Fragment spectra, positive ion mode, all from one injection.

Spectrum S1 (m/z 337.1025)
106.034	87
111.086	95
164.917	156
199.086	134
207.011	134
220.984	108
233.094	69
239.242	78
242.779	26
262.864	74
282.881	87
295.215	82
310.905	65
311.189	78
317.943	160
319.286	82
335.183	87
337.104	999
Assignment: Ion formula probably C18H18NaO5+. This ion alone may not settle the call. Retention 0.8 min.

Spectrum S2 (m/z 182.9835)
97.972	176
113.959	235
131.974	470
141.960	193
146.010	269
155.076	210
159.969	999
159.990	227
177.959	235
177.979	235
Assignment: Reads as inorganic or metal-containing ion. Retention 0.9 min.

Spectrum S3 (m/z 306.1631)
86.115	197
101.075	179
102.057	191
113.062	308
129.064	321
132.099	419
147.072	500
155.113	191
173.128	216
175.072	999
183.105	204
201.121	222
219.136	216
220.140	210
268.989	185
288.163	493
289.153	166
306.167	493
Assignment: Ion formula probably C12H24N3O6+. A better scan would help confirm this. Retention 0.9 min.

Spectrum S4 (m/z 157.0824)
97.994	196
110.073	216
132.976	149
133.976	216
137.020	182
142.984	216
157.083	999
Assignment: Ion formula probably C6H14NaO3+. A better scan would help confirm this. Some main peaks are unassigned, so the spectrum may be mixed. Retention 0.9 min.

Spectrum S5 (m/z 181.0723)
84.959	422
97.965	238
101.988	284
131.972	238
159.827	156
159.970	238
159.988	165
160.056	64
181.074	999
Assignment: Composition C7H9N4O2+; not identified further. A better scan would help confirm this. Some main peaks are unassigned, so the spectrum may be mixed. Retention 1.0 min.

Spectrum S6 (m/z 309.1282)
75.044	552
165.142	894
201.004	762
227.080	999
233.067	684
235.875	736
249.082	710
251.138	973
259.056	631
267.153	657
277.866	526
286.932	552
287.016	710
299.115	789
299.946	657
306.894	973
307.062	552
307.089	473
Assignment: Ion formula probably C14H22NaO6+. This ion alone may not settle the call. Retention 1.0 min.

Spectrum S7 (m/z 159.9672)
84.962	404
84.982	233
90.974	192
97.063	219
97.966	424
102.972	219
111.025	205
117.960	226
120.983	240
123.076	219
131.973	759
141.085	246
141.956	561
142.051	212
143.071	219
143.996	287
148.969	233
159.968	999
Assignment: Precursor loses H2O to 141.956, CO to 131.973. No formula scored well. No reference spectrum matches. Retention 1.1 min.

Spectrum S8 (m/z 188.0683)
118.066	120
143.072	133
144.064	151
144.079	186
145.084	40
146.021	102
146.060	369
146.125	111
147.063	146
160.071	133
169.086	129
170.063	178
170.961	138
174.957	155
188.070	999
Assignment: Composition C11H10NO2+; not identified further. A better scan would help confirm this. Retention 1.2 min.

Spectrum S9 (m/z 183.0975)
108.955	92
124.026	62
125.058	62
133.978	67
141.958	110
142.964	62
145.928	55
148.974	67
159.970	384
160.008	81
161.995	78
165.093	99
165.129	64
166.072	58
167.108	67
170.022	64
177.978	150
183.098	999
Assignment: Reads as inorganic or metal-containing ion. A better scan would help confirm this. Retention 1.3 min.

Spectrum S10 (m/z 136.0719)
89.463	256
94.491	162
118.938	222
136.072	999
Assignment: Ion formula probably C3H10N3O3+. A better scan would help confirm this. Retention 1.4 min.

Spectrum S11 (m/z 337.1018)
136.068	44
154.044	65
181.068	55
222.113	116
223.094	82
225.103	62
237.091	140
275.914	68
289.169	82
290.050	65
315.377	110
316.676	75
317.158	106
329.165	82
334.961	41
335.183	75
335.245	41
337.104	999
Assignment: Composition C18H18NaO5+; not identified further. This ion alone may not settle the call. Retention 1.4 min.

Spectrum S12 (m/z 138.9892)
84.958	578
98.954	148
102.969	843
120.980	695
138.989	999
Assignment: Reads as inorganic or metal-containing ion. Retention 1.5 min.

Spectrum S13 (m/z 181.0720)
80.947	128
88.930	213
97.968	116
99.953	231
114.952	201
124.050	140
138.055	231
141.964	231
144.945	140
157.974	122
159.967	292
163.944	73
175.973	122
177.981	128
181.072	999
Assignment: Reads as inorganic or metal-containing ion. A better scan would help confirm this. Retention 1.6 min.

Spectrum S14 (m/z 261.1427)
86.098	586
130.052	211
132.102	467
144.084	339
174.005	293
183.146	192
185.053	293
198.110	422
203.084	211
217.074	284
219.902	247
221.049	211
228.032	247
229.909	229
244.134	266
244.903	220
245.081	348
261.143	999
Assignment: Composition C11H21N2O5+; not identified further. A better scan would help confirm this. Retention 1.6 min.

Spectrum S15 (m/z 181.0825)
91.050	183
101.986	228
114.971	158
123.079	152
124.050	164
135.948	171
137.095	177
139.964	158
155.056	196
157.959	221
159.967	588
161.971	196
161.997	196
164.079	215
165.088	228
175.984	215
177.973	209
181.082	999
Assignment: Composition C8H14NaO3+; not identified further. This ion alone may not settle the call. Retention 1.7 min.

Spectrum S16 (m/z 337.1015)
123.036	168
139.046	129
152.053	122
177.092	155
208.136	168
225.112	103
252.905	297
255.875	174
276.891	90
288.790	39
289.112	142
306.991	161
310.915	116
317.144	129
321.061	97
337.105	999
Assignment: Composition C18H18NaO5+; not identified further. This ion alone may not settle the call. Retention 2.0 min.

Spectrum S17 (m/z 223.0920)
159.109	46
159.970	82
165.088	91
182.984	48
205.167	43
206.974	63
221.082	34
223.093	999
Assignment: Ion formula probably C10H16NaO4+. A better scan would help confirm this. Retention 2.0 min.

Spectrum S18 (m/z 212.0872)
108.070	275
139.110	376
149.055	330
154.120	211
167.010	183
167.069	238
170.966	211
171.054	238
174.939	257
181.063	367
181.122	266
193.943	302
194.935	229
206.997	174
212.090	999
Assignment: Composition C8H15NNaO4+; not identified further. This ion alone may not settle the call. Some main peaks are unassigned, so the spectrum may be mixed. Retention 2.1 min.

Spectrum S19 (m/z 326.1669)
93.068	142	C2H9N2O2+
165.037	221
179.043	136
199.021	153
222.167	193
223.058	136
228.983	119
236.175	187	C13H22N3O+
253.162	165
254.161	153
278.909	136
280.166	835	C14H22N3O3+
280.872	176
281.168	204
282.088	125
307.009	159
309.162	170
326.169	999	C15H24N3O5+ (precursor)
Assignment: Ion formula probably C15H24N3O5+. A better scan would help confirm this. Retention 2.1 min.
Ranked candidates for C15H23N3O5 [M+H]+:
  O=C(O)CCCCCCCC(=O)NC(Cc1cnc[nH]1)C(=O)O (in silico): 0.13
  none of these: 0.87

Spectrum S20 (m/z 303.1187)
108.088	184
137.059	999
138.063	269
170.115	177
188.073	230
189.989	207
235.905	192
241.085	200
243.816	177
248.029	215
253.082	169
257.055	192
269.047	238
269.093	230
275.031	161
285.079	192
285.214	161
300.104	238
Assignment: Ion formula probably C17H19O5+. A better scan would help confirm this. Some main peaks are unassigned, so the spectrum may be mixed. Retention 2.2 min.

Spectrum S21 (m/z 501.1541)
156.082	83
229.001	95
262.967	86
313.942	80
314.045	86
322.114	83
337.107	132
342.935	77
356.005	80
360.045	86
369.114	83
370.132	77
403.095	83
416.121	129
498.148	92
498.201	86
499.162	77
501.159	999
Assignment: Ion formula probably C20H30NaO13+. This ion alone may not settle the call. Retention 2.2 min.

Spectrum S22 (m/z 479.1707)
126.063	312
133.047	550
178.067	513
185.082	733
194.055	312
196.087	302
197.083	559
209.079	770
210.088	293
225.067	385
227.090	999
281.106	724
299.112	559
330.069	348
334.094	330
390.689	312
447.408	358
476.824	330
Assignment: Composition C20H31O13+; not identified further. A better scan would help confirm this. Retention 2.3 min.

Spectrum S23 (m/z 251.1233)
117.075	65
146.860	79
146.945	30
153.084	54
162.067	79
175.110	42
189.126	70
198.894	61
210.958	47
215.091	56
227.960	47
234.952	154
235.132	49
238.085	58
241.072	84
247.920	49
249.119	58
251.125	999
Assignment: Ion formula probably C12H20NaO4+. A better scan would help confirm this. Retention 2.3 min.

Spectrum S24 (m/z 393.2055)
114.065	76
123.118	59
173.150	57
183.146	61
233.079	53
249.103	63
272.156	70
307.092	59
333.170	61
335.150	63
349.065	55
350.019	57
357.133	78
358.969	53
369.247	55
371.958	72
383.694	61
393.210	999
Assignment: Ion formula probably C16H34NaO9+. This ion alone may not settle the call. Retention 2.5 min.

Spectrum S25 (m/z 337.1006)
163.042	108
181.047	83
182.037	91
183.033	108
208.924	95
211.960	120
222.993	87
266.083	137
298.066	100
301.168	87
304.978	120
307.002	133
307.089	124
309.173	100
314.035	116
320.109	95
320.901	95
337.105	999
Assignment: Ion formula probably C18H18NaO5+. This ion alone may not settle the call. Retention 2.5 min.

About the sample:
Organism or sample type: Homo sapiens
Acquired on: maXis
Sample metadata: clinical group: healthy; material: skin swab, upper back; method: reverse phase C18, positive ESI, Maxis Impact II; time: Week 5
Title: Lululemon clothes study
Keywords: clothes, beauty
